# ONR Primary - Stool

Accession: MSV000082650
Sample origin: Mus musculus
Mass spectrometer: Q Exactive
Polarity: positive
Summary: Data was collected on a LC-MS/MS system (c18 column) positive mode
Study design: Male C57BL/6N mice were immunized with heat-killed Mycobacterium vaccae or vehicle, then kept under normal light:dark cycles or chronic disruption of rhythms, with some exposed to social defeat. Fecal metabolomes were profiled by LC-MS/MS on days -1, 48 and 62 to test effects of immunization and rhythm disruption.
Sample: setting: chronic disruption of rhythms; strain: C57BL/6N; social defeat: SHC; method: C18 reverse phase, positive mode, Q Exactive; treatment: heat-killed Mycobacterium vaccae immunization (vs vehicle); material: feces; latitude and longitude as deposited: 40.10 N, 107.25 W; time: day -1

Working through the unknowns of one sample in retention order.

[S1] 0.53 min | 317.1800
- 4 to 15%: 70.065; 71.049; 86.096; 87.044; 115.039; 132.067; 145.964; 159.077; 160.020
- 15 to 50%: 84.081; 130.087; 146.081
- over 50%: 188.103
By mass alone: 146.081 C6H12NO3+, 130.087 C6H12NO2+, 115.039 C5H7O3+, 87.044 C4H7O2+, 84.081 C5H10N+. Commonly read as 84.081 (lysine or pipecolate immonium), though other structures fit. No confident formula. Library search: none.

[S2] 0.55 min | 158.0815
- 4 to 15%: 70.065 [C4H8N+ (loss of C3H4O3)]; 86.097 [C5H12N+ (loss of C2O3)]; 97.008; 98.060 [C5H8NO+ (loss of C2H4O2)]; 106.992; 112.112
- 15 to 50%: 57.045; 125.003
- over 50%: 84.045 [C4H6NO+ (loss of C3H6O2)]; 87.044 [C4H7O2+ (loss of C3H5NO)]; 102.055 [C4H8NO2+ (loss of C3H4O)]; 112.076 [C6H10NO+ (loss of CH2O2)]; 158.081 [precursor]
C7H12NO3+; most likely C7H11NO3 as [M+H]+. No structure assigned. This scan alone may not settle the call. (p = 0.76)

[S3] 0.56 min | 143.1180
- 4 to 15%: 75.056 [C2H7N2O+ (loss of C5H8)]; 83.930; 97.008; 98.060 [C5H8NO+ (loss of C2H7N)]; 102.970; 103.054; 134.012; 143.118 [precursor]
- 15 to 50%: 69.070 [C5H9+ (loss of C2H6N2O)]; 120.024
- over 50%: 84.960; 86.097 [C5H12N+ (loss of C2H3NO)]
C7H15N2O+; most likely C7H14N2O as [M+H]+. No structure assigned. (p = 0.84)
